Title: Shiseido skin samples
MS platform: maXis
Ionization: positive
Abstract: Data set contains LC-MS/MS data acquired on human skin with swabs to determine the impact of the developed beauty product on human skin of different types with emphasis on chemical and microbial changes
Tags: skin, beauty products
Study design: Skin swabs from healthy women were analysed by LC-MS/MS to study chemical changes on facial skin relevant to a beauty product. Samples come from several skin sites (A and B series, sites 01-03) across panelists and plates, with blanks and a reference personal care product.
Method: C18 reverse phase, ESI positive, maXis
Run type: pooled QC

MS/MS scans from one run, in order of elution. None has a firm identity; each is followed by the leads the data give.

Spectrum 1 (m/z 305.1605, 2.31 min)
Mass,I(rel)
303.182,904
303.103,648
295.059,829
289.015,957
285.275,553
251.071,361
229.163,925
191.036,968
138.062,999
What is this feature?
Best ion formula, uncertain: C12H26NaO7+. This ion alone may not settle the call.

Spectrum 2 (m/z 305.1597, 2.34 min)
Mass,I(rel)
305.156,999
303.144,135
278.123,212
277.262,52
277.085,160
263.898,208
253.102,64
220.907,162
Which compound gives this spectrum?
Best ion formula, uncertain: C12H26NaO7+. This ion alone may not settle the call.

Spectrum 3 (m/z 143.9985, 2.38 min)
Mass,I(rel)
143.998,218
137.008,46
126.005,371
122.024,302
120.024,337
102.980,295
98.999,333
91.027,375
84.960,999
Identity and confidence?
Best ion formula, uncertain: C3H8Cl2NO+. A better scan would help confirm this. Much of the strong signal is not assigned to this ion.

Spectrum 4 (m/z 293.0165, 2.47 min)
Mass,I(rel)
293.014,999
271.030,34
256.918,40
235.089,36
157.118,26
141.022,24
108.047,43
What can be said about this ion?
The ion is C9H10N4NaO2S2+. This ion alone may not settle the call.

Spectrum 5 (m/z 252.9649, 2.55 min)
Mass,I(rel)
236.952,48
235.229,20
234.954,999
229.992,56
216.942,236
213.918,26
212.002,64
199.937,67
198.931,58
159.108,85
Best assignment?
Reads as inorganic or metal-containing ion. Estimated probability 0.80.

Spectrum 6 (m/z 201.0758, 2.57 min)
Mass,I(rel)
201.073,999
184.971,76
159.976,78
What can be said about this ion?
Reads as inorganic or metal-containing ion. A better scan would help confirm this. Estimated probability 0.75.

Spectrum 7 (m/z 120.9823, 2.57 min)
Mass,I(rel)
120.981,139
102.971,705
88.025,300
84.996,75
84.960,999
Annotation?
Reads as inorganic or metal-containing ion. A better scan would help confirm this. Estimated probability 0.76.

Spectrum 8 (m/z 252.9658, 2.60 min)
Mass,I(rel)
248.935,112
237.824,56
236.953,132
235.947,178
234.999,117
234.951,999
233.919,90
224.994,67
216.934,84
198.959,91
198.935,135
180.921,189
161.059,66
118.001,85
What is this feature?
Reads as inorganic or metal-containing ion. A better scan would help confirm this. Estimated probability 0.67.

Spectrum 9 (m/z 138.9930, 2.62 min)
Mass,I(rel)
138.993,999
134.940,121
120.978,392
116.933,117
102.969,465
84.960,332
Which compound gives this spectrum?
Reads as calcium adduct ion (CaCH7O5+). Estimated probability 0.79.

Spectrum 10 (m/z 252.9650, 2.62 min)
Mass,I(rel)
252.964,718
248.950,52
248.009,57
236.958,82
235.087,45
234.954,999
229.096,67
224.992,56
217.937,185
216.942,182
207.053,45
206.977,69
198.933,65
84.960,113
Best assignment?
Reads as inorganic or metal-containing ion. Estimated probability 0.80.

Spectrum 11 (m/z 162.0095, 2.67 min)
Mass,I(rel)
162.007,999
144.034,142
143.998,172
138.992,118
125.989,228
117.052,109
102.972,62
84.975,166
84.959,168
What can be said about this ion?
Reads as inorganic or metal-containing ion. Estimated probability 0.80.

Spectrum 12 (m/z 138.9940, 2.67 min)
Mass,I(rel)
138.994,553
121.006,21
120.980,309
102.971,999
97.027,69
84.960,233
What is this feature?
Reads as calcium adduct ion (CaCH7O5+). Estimated probability 0.79.

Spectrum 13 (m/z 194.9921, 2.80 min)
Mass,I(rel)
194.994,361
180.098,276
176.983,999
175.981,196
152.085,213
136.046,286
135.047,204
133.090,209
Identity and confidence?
The ion is C6H4NaO6+. A better scan would help confirm this.

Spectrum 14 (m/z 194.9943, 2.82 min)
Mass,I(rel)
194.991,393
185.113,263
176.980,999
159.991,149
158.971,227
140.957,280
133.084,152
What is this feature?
Reads as inorganic or metal-containing ion. Estimated probability 0.80.

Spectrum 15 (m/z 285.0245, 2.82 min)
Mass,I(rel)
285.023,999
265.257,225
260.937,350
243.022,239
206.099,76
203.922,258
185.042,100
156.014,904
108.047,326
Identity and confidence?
The ion is C10H10ClN4O2S+. A better scan would help confirm this.
